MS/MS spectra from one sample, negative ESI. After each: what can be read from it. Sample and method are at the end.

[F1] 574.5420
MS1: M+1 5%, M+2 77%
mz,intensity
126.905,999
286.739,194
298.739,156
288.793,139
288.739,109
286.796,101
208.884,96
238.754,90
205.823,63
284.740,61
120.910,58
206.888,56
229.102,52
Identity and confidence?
Reads as inorganic or metal-containing ion. Confidence 0.80. Observed at 6.0 min.

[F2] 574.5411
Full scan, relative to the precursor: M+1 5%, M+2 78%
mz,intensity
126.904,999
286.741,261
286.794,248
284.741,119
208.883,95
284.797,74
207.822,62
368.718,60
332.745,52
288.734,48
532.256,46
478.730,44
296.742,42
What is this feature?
Reads as inorganic or metal-containing ion. Confidence 0.80. Observed at 6.0 min.

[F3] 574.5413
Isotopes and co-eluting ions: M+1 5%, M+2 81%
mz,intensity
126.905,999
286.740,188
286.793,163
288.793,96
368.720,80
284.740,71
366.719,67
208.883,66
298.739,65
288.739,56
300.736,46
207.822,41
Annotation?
Reads as inorganic or metal-containing ion. Confidence 0.80. Observed at 6.0 min.

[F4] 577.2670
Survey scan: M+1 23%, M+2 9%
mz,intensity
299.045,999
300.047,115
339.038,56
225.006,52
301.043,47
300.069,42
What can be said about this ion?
Likely the lipid SQMG 16:0 (C25H48O11S, [M+Na-2H]-). This ion alone may not settle the call. Confidence 0.77. Observed at 7.0 min.
Fragment ions: m/z 339.038 C9H16NaO10S- | m/z 299.045 C9H15O9S-

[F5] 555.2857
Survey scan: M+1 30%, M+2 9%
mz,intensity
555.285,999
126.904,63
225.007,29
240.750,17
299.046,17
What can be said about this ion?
Tentative composition C25H47O11S-. Observed at 7.0 min.

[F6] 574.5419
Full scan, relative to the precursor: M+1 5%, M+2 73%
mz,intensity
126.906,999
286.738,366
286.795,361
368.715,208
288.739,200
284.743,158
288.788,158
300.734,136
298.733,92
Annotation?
Reads as inorganic or metal-containing ion. Confidence 0.80. Observed at 6.0 min.

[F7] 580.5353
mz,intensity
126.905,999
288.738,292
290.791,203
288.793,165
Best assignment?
Reads as inorganic or metal-containing ion. Confidence 0.80. Observed at 6.1 min.

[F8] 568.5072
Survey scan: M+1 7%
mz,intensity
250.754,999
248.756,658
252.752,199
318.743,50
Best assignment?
Reads as inorganic or metal-containing ion. Confidence 0.80. Observed at 6.2 min.

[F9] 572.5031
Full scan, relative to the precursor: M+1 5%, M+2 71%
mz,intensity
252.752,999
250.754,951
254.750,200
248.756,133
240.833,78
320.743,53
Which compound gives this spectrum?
Reads as inorganic or metal-containing ion. Confidence 0.80. Observed at 6.2 min.

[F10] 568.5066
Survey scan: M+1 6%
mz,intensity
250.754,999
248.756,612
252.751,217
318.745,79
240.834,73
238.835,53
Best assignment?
Reads as inorganic or metal-containing ion. Confidence 0.80. Observed at 6.2 min.

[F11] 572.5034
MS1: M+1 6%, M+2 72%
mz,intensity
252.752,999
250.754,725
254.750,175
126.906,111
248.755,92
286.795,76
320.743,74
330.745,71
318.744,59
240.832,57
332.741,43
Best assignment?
Reads as inorganic or metal-containing ion. Confidence 0.80. Observed at 6.2 min.

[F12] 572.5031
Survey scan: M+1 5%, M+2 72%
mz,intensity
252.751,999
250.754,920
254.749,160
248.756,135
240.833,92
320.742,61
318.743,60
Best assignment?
Reads as inorganic or metal-containing ion. Confidence 0.80. Observed at 6.2 min.

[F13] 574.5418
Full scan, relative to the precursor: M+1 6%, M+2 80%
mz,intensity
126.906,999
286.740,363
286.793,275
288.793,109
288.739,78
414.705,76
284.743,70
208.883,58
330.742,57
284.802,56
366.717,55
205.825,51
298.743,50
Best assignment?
Reads as inorganic or metal-containing ion. Confidence 0.80. Observed at 6.0 min.

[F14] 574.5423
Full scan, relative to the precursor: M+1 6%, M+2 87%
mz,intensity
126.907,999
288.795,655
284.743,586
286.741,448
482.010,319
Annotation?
Tentative composition C34H72NO5-. This scan alone may not settle the call. Much of the strong signal is not assigned to this ion. Observed at 5.9 min.

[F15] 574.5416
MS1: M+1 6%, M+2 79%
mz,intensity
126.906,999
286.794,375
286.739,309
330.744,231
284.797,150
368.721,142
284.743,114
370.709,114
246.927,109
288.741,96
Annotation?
Reads as inorganic or metal-containing ion. Confidence 0.80. Observed at 5.9 min.

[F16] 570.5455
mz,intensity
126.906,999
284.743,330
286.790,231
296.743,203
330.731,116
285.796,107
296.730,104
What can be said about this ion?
Reads as inorganic or metal-containing ion. Confidence 0.80. Observed at 6.0 min.

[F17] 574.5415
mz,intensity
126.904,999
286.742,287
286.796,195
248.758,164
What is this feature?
Reads as inorganic or metal-containing ion. Confidence 0.80. Observed at 5.9 min.

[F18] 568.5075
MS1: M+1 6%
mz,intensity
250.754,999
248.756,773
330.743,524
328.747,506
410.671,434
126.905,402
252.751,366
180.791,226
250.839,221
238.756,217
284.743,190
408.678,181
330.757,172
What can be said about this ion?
Reads as inorganic or metal-containing ion. Confidence 0.80. Observed at 6.2 min.

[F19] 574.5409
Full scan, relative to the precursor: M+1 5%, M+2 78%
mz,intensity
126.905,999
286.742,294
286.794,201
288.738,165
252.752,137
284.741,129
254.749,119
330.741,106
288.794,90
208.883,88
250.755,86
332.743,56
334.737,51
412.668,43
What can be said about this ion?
Reads as inorganic or metal-containing ion. Confidence 0.80. Observed at 6.1 min.

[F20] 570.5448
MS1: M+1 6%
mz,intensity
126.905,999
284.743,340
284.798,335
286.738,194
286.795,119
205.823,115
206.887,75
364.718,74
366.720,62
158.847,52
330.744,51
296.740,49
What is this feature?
Reads as inorganic or metal-containing ion. Confidence 0.80. Observed at 6.1 min.

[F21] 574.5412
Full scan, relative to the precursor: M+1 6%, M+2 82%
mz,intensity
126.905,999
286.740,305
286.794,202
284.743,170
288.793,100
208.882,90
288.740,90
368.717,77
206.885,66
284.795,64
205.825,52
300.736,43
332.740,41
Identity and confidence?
Reads as inorganic or metal-containing ion. Confidence 0.80. Observed at 6.1 min.

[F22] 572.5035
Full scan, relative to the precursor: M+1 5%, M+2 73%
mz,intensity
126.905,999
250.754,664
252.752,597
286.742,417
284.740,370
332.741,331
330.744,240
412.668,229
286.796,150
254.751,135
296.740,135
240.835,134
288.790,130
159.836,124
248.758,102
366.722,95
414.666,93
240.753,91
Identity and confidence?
Reads as inorganic or metal-containing ion. This scan alone may not settle the call. Confidence 0.78. Observed at 6.1 min.

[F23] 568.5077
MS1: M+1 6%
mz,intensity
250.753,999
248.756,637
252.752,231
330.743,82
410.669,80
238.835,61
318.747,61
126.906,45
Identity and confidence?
Reads as inorganic or metal-containing ion. Confidence 0.80. Observed at 6.2 min.

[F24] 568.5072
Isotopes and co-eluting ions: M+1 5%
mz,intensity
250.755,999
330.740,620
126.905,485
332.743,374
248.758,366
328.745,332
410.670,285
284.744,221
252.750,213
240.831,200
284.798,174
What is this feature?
Reads as inorganic or metal-containing ion. Confidence 0.80. Observed at 6.1 min.

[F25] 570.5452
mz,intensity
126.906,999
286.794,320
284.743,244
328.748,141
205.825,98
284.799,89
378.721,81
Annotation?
Reads as inorganic or metal-containing ion. Confidence 0.80. Observed at 6.0 min.

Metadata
Species: Asparagopsis taxiformis
Mass spectrometer: Bruker timsTOF
Sampling year: 2022
Time: Fall
Material: gametophyte thalli
Extract: crude extract
Sample: chromatography: Reversed phase; Phenomenex Kinetex C18 (50 x 2.1mm,1.7um)
Project: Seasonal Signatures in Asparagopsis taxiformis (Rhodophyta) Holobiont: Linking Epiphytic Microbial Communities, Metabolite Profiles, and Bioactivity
